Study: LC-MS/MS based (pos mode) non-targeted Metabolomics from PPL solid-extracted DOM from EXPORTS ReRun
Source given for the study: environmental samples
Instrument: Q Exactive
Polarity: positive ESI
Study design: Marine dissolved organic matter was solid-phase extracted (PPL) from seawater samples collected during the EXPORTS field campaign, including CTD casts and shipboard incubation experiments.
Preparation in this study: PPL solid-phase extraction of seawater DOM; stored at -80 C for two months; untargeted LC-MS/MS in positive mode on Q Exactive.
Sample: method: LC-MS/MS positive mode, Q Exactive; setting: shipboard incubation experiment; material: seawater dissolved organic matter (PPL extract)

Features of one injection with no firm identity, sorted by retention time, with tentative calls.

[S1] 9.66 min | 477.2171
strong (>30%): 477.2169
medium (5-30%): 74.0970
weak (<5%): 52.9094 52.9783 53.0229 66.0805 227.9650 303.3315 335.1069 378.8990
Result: Ranked ion formulas (unconfirmed): C31H29N2O3+ 0.13. Low-mass fragments fit 74.0970 C4H12N+.

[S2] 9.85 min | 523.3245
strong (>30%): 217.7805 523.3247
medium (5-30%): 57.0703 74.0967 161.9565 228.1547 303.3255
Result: Low-mass fragments fit 74.0967 C4H12N+, 57.0703 C4H9+.

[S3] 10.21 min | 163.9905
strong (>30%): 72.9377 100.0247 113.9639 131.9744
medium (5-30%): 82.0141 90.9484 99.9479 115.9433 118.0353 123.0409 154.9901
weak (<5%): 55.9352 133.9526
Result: Likely iron adduct ion: FeC5H6N3+.
